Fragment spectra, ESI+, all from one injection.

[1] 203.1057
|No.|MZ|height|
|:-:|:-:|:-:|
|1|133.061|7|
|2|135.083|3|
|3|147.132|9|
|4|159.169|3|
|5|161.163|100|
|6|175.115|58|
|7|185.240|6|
The ion is C13H15O2+. This scan alone may not settle the call. Much of the strong signal is not assigned to this ion. RT 9.5 min.

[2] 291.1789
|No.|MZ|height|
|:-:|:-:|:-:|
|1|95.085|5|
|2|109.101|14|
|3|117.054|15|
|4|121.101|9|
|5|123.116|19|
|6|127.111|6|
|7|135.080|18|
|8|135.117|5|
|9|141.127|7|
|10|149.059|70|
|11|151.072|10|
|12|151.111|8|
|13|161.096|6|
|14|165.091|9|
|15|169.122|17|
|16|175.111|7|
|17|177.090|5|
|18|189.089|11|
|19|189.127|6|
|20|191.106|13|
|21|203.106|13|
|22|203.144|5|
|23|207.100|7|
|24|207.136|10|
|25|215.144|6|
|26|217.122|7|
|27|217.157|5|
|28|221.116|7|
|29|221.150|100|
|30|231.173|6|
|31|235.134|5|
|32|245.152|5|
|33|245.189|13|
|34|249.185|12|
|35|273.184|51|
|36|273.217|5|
Tentative composition C15H23N4O2+. The call may need more than this one scan. RT 9.5 min.
Candidates for C15H22N4O2 [M+H]+, with the chance of each: COc1ccc(C=CC(=O)NCCCCNC(=N)N)cc1 (in silico): 0.10; other: 0.90
Fragment ions: 95.085 = C7H11+ (C8H12N4O2 lost); 109.101 = C8H13+ (C7H10N4O2 lost); 121.101 = C9H13+ (C6H10N4O2 lost); 123.116 = C9H15+ (C6H8N4O2 lost); 127.111 = C8H15O+ (C7H8N4O lost); 135.080 = C9H11O+ (C6H12N4O lost); 135.117 = C10H15+ (C5H8N4O2 lost); 141.127 = C9H17O+ (C6H6N4O lost); 149.059 = C9H9O2+ (C6H14N4 lost); 151.111 = C10H15O+ (C5H8N4O lost); 161.096 = C11H13O+ (C4H10N4O lost); 165.091 = C10H13O2+ (C5H10N4 lost); 169.122 = C10H17O2+ (C5H6N4 lost); 175.111 = C12H15O+ (C3H8N4O lost); 177.090 = C11H13O2+ (C4H10N4 lost); 189.127 = C13H17O+ (C2H6N4O lost); 191.106 = C12H15O2+ (C3H8N4 lost); 203.106 = C13H15O2+ (C2H8N4 lost); 207.136 = C13H19O2+ (C2H4N4 lost); 221.150 = C12H19N3O+•

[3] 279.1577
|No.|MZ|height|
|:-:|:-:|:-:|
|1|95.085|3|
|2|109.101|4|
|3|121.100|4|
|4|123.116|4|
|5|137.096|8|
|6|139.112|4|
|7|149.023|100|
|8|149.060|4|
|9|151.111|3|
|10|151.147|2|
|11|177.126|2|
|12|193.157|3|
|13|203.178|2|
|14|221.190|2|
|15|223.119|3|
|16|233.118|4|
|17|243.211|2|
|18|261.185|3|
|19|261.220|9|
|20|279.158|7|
C16H23O4+; most likely C16H22O4 as [M+H]+. No structure assigned. Class: Benzene and substituted derivatives. RT 9.5 min.
Candidates for C16H22O4 [M+H]+, with the chance of each: Dibutyl phthalate, CCCCOC(=O)c1ccccc1C(=O)OCCCC: 0.30; Diisobutyl phthalate, CC(C)COC(=O)c1ccccc1C(=O)OCC(C)C: 0.07; MEHP, CCCCC(CC)COC(=O)c1ccccc1C(=O)O: 0.05; other: 0.58
Fragment ions: 121.100 = C9H13+ (C7H10O4 lost); 137.096 = C9H13O+ (C7H10O3 lost); 149.023 = C8H5O3+ (C8H18O lost); 279.158 = precursor

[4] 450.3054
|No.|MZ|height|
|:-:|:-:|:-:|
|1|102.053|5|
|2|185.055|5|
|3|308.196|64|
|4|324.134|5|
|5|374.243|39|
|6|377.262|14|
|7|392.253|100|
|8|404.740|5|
No confident formula. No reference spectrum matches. RT 9.5 min.

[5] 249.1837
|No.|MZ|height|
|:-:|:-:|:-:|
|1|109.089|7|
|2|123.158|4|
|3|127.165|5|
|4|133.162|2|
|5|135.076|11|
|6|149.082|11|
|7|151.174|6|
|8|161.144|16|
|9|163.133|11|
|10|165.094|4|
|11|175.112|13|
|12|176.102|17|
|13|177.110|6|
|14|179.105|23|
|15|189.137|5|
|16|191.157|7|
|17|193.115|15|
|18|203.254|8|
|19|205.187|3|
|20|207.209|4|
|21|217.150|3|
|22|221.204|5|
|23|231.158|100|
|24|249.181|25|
Tentative composition C16H25O2+. This scan alone may not settle the call. Much of the strong signal is not assigned to this ion. RT 9.6 min.

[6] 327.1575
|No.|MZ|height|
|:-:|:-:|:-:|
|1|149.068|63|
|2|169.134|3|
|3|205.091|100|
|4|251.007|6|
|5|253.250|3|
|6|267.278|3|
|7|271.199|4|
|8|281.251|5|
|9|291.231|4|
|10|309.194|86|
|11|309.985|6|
The ion is C20H23O4+. This scan alone may not settle the call. Much of the strong signal is not assigned to this ion. RT 9.6 min.

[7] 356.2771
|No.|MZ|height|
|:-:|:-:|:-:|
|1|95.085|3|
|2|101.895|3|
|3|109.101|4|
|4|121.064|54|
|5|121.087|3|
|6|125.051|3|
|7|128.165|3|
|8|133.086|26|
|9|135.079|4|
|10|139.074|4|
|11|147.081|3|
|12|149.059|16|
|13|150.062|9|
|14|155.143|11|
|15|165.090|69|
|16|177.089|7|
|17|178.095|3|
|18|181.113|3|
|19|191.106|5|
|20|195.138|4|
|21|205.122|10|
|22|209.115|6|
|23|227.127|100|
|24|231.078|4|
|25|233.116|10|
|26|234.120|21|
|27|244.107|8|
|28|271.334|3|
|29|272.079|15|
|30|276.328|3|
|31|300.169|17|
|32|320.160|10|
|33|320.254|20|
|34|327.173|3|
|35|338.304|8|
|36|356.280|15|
C20H38NO4+; most likely C20H34O4 as [M+NH4]+. No structure assigned. RT 9.6 min.
Candidates for C20H34O4 [M+NH4]+, with the chance of each: CC(C)(C)CC(C)(C)c1ccc(OCCOCCOCCO)cc1: 0.32; 2-[2-(2-octoxyethoxy)ethoxy]ethoxybenzene, CCCCCCCCOCCOCCOCCOc1ccccc1: 0.05; other: 0.63
Fragment ions: 109.101 = C8H13+; 121.064 = C8H9O+; 139.074 = C8H11O2+; 149.059 = C9H9O2+; 155.143 = C10H19O+; 165.090 = C10H13O2+ (C10H25NO2 lost); 177.089 = C11H13O2+ (C9H25NO2 lost); 191.106 = C12H15O2+ (C8H23NO2 lost); 227.127 = C12H19O4+ (C8H19N lost); 356.280 = precursor

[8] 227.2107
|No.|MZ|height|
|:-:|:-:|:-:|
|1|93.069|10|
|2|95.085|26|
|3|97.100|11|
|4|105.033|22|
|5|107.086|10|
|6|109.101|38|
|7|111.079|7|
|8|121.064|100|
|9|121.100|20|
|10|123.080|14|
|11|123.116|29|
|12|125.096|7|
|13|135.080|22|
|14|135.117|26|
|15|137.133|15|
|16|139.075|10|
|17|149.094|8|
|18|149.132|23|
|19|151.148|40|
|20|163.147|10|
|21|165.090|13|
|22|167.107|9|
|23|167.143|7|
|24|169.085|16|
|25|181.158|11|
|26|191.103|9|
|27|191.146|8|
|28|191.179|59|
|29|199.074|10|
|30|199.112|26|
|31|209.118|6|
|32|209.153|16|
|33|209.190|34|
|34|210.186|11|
Tentative composition C13H27N2O+. The call may need more than this one scan. RT 9.7 min.
Fragment ions: 93.069 = C7H9+ (C6H18N2O lost); 95.085 = C7H11+ (C6H16N2O lost); 97.100 = C7H13+ (C6H14N2O lost); 107.086 = C8H11+ (C5H16N2O lost); 109.101 = C8H13+ (C5H14N2O lost); 111.079 = C7H11O+ (C6H16N2 lost); 121.064 = C8H9O+ (C5H18N2 lost); 121.100 = C9H13+ (C4H14N2O lost); 123.080 = C8H11O+ (C5H16N2 lost); 123.116 = C9H15+ (C4H12N2O lost); 125.096 = C8H13O+ (C5H14N2 lost); 135.117 = C10H15+ (C3H12N2O lost); 137.133 = C10H17+ (C3H10N2O lost); 149.132 = C11H17+ (C2H10N2O lost); 151.148 = C11H19+ (C2H8N2O lost); 163.147 = C12H19+ (CH8N2O lost); 167.143 = C11H19O+ (C2H8N2 lost); 181.158 = C12H21O+ (CH6N2 lost); 210.186 = C13H24NO+ (NH3 lost)

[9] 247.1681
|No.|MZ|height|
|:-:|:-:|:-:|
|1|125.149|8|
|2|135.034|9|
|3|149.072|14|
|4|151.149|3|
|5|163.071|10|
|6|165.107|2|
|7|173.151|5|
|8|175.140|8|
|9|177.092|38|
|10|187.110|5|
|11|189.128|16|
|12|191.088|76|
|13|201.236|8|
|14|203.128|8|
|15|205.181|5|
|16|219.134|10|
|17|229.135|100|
The ion is C16H23O2+. This scan alone may not settle the call. Much of the strong signal is not assigned to this ion. RT 9.8 min.

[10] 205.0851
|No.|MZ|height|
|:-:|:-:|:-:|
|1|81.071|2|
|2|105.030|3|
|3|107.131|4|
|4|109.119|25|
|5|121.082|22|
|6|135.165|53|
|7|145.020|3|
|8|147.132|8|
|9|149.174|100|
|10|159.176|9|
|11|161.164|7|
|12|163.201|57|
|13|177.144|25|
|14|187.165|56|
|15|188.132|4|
Tentative composition C12H13O3+. This scan alone may not settle the call. Much of the strong signal is not assigned to this ion. RT 9.8 min.

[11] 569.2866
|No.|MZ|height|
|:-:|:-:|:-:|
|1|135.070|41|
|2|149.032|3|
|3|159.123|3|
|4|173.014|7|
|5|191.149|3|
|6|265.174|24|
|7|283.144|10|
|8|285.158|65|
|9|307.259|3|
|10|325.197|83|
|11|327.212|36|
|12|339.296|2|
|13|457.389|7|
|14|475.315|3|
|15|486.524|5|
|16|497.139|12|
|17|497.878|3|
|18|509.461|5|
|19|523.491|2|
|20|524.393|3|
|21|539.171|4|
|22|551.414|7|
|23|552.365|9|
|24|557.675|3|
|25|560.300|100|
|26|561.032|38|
Tentative composition C36H41O6+. This scan alone may not settle the call. Much of the strong signal is not assigned to this ion. RT 9.8 min.

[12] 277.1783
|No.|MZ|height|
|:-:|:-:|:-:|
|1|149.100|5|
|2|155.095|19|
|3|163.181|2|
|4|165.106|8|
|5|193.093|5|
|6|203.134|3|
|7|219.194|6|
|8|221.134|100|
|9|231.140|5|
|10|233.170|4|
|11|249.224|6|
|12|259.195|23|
Tentative composition C17H25O3+. This scan alone may not settle the call. RT 9.9 min.

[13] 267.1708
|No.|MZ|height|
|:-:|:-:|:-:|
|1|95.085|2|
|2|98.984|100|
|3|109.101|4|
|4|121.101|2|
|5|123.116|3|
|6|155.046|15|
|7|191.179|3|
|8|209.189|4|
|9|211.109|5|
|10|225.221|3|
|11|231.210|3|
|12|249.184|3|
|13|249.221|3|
[M+H]+ of C12H27O4P, probably Tributyl phosphate, CCCCOP(=O)(OCCCC)OCCCC. Class: Organic phosphoric acids and derivatives. RT 10.0 min.
Candidates for C12H27O4P [M+H]+, with the chance of each: Tributyl phosphate, CCCCOP(=O)(OCCCC)OCCCC: 0.88; other: 0.12
Fragment ions: 98.984 = H4O4P+ (C12H24 lost); 109.101 = C8H13+ (C4H15O4P lost); 155.046 = C4H12O4P+ (C8H16 lost); 211.109 = C8H20O4P+ from *OP(=O)(OCCCC)OCCCC

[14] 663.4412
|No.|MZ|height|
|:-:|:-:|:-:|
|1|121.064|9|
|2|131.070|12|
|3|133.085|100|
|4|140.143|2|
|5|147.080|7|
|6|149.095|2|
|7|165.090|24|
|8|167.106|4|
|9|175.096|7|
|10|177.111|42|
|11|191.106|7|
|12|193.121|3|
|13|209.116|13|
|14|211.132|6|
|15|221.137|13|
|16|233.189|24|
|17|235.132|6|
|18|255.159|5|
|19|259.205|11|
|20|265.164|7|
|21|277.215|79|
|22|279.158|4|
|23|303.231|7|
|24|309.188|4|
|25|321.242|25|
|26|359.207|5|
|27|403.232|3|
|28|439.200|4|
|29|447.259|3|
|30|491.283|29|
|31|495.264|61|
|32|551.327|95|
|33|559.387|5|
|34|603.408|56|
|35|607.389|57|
Low-mass fragments fit 133.085 C6H13O3+. Commonly read as 133.085 (polyethylene glycol unit), though other structures fit. No confident formula. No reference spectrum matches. RT 10.1 min.

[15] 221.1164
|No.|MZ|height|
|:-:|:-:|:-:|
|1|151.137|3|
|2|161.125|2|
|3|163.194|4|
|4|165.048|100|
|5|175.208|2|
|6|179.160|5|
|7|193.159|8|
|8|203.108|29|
The ion is C13H17O3+. This scan alone may not settle the call. Much of the strong signal is not assigned to this ion. RT 10.1 min.

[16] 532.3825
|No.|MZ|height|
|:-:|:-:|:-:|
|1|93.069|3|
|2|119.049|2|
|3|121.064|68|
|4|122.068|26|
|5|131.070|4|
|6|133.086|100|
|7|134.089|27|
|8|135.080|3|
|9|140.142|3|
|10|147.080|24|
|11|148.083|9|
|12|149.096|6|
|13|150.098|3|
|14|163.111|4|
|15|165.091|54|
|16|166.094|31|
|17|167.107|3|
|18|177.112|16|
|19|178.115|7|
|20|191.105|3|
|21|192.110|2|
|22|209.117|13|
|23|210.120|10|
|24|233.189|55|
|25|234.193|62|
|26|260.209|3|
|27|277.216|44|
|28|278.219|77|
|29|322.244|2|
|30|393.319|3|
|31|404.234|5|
[M+NH4]+ of C28H50O8; a weak lead is CC(C)(C)CC(C)(C)c1ccc(OCCOCCOCCOCCOCCOCCOCCO)cc1 or something close to it. Class: Benzene and substituted derivatives. RT 10.2 min.
Candidates for C28H50O8 [M+NH4]+, with the chance of each: CC(C)(C)CC(C)(C)c1ccc(OCCOCCOCCOCCOCCOCCOCCO)cc1: 0.41; CCCCCC(C)(C)c1ccc(OCCOCCOCCOCCOCCOCCOCCO)cc1: 0.03; other: 0.56
Fragment ions: 121.064 = C8H9O+; 147.080 = C10H11O+; 149.096 = C10H13O+; 165.091 = C10H13O2+; 209.117 = C12H17O3+; 233.189 = C16H25O+; 277.216 = C18H29O2+

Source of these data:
Organism: Homo sapiens
Acquired on: LTQ Orbitrap Velos
Study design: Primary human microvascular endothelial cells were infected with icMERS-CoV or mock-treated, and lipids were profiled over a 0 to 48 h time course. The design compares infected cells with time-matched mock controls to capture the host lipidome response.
Run details: method: lipidomics, positive mode, HSS T3 column, LTQ Orbitrap Velos; extract: MPLEx chloroform phase (lipids); time: 0 h; treatment: icMERS-CoV infection; material: primary human microvascular endothelial cells
Study: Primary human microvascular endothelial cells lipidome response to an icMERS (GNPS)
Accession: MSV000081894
